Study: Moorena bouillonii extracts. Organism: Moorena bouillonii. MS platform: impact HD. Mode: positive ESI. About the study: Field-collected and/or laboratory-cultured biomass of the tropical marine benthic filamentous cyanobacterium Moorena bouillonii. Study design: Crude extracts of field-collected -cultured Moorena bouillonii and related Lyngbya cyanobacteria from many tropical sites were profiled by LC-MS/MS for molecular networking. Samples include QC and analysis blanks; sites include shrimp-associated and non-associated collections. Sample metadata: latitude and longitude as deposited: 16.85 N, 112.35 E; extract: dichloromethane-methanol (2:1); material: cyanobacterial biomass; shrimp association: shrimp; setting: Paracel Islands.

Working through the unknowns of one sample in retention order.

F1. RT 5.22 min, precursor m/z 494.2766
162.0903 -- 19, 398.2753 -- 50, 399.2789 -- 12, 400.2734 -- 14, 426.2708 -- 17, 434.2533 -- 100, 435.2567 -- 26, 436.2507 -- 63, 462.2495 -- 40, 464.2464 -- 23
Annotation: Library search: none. No formula scored well. Losses from the precursor: CH4O to 462.2495, C2H4O2 to 434.2533.

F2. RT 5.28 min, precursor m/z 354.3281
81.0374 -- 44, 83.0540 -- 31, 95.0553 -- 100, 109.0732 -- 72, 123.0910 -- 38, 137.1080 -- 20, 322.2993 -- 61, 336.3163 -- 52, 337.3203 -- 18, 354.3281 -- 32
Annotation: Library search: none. No formula scored well. Losses from the precursor: H2O to 336.3163.

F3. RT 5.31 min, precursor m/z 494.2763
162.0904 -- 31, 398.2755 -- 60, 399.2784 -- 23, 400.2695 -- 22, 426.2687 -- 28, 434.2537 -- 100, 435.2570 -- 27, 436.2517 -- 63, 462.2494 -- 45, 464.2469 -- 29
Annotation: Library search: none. No formula scored well. Losses from the precursor: CH4O to 462.2494, C2H4O2 to 434.2537.

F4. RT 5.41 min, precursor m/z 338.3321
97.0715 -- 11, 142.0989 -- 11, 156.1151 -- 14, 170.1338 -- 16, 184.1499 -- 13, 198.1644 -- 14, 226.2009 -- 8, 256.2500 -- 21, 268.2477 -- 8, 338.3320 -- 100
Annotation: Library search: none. No formula scored well.

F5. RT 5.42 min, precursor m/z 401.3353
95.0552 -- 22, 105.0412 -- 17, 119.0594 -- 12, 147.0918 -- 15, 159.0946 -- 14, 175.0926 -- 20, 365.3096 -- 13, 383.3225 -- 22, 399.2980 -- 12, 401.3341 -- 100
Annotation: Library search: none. No formula scored well. By mass alone: 147.0918 C9H11N2+.

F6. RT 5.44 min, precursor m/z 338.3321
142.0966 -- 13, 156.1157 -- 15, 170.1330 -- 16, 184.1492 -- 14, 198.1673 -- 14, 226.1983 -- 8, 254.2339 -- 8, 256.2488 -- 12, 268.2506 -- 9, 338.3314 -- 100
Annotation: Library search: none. No formula scored well.

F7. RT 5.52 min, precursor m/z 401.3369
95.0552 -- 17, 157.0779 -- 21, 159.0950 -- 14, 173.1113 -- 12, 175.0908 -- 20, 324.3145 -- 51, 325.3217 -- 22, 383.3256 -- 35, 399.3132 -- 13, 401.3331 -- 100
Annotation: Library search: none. Candidate ion formulas, none certain: C22H45N2O4+ (score 0.51, explains 44%). Top candidate: [M+H]+ of C22H44N2O4. Under C22H45N2O4+: fragment formulas: 383.3256 C22H43N2O3+, 325.3217 C20H41N2O+. Losses from the precursor: H2O to 383.3256.

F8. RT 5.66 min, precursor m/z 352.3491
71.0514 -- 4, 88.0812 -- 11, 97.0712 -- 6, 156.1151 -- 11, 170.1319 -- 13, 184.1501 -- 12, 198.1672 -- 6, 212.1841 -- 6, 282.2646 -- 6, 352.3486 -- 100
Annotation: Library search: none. No formula scored well.

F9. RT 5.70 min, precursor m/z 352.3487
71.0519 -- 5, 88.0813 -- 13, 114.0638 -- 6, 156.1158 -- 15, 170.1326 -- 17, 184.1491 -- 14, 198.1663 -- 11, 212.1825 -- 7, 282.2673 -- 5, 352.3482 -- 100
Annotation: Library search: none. No formula scored well.

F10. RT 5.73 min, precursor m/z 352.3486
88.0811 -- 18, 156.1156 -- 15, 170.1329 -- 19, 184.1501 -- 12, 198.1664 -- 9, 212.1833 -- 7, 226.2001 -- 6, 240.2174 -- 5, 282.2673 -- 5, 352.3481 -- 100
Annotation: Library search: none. No formula scored well.

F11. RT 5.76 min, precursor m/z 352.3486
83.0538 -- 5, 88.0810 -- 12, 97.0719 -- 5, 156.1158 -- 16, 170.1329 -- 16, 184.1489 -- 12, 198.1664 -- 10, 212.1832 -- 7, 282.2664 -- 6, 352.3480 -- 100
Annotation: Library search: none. No formula scored well.

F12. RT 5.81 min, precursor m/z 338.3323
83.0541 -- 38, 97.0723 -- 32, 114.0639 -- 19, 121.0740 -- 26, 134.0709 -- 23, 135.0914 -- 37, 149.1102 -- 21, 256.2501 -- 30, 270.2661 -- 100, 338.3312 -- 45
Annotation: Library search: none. No formula scored well. By mass alone: 135.0914 C8H11N2+, 134.0709 C7H8N3+.

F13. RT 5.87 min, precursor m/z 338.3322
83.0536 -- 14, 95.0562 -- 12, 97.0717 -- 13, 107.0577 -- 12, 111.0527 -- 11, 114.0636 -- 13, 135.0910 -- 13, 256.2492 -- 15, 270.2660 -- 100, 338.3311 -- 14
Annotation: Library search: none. No formula scored well.

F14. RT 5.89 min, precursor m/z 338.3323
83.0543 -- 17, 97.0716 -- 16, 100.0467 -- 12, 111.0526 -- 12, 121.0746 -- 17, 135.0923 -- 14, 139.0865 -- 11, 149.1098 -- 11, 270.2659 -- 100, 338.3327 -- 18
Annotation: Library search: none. No formula scored well. By mass alone: 135.0923 C8H11N2+.

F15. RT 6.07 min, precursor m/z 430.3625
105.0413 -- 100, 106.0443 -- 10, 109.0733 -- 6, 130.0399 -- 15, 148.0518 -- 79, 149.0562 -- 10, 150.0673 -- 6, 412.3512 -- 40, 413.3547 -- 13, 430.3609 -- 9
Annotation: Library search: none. No formula scored well. Losses from the precursor: H2O to 412.3512. By mass alone: 130.0399 C7H4N3+.

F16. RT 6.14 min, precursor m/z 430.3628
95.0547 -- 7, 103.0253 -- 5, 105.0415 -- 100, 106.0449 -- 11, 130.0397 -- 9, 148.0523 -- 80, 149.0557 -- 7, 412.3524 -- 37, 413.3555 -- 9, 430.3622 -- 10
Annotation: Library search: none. No formula scored well. Losses from the precursor: H2O to 412.3524. By mass alone: 130.0397 C7H4N3+.

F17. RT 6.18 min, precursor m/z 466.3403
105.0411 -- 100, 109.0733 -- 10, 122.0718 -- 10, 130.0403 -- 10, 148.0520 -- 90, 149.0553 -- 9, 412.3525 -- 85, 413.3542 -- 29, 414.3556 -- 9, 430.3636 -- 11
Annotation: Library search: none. No formula scored well. Losses from the precursor: HCl to 430.3636. By mass alone: 130.0403 C7H4N3+.

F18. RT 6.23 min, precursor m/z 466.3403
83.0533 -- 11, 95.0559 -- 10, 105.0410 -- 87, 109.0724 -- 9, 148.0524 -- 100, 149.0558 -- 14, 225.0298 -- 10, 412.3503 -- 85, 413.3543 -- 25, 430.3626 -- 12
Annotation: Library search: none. No formula scored well. Losses from the precursor: HCl to 430.3626.

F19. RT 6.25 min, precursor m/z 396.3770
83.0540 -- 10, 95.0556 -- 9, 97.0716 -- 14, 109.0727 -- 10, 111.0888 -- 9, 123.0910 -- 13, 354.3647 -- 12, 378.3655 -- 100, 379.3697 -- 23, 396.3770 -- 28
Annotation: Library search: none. No formula scored well. Losses from the precursor: H2O to 378.3655, C2H2O to 354.3647.

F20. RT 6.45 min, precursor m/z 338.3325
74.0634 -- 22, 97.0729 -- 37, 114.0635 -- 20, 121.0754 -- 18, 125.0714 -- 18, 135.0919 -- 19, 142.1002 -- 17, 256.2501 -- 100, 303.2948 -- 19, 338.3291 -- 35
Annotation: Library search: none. No formula scored well. Losses from the precursor: H2O + NH3 to 303.2948. By mass alone: 135.0919 C8H11N2+, 125.0714 C6H9N2O+, 121.0754 C7H9N2+.

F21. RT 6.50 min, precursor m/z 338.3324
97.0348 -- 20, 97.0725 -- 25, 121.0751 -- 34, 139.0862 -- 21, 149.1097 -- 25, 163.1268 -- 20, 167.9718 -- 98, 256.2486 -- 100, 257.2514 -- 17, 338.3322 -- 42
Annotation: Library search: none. No formula scored well.

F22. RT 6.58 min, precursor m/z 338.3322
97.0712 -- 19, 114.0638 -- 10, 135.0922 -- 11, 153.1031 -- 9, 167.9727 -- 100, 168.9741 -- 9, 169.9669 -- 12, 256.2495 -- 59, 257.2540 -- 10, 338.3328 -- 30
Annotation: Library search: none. No formula scored well. By mass alone: 135.0922 C8H11N2+.

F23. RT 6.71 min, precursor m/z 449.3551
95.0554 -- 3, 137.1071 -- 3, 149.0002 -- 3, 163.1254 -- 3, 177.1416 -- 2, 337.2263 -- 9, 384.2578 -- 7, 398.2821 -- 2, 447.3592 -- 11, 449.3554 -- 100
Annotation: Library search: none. No formula scored well. By mass alone: 137.1071 C8H13N2+.

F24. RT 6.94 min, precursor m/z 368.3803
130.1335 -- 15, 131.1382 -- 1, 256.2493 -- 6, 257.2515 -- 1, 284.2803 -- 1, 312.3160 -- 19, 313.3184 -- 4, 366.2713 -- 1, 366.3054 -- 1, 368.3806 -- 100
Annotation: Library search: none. No formula scored well. Losses from the precursor: C4H8 to 312.3160. By mass alone: 130.1335 C6H16N3+.

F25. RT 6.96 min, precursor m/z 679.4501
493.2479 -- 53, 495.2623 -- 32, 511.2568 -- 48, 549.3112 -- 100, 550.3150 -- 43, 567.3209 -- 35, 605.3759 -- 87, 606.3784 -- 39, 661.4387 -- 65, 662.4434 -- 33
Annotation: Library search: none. Candidate ion formulas, none certain: C44H59N2O4+ (score 0.10, explains 58%). Losses from the precursor: H2O to 661.4387.

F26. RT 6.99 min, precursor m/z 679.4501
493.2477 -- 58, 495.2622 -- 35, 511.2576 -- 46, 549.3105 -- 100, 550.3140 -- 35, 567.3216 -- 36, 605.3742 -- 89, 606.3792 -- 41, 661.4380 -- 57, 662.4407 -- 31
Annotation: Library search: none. Candidate ion formulas, none certain: C35H69O8P2+ (score 0.29, explains 61%). Losses from the precursor: H2O to 661.4380.

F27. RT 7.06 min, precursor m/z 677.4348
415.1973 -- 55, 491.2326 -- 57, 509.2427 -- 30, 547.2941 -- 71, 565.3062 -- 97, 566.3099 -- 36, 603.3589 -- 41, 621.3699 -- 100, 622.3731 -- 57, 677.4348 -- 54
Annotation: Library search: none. No formula scored well. Losses from the precursor: C4H8 to 621.3699.

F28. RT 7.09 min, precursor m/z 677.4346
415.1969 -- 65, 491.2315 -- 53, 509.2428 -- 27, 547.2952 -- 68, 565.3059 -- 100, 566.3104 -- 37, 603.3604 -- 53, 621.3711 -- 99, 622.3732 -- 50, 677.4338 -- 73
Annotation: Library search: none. No formula scored well. Losses from the precursor: C4H8 to 621.3711.

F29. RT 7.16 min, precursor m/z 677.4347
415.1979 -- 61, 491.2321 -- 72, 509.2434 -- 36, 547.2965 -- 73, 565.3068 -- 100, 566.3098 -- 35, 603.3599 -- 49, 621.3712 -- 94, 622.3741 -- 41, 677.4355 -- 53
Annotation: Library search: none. No formula scored well. Losses from the precursor: C4H8 to 621.3712.

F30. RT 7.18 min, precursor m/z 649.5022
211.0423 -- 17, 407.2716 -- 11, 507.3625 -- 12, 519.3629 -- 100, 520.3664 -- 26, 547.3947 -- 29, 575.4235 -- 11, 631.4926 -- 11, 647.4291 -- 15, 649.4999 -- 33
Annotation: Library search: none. Candidate ion formulas, none certain: C34H69N2O9+ (score 0.56, explains 44%). Top candidate: [M+H]+ of C34H68N2O9. Under C34H69N2O9+: peaks explained: 547.3947 C28H55N2O8+, 519.3629 C26H51N2O8+, 507.3625 C25H51N2O8+.
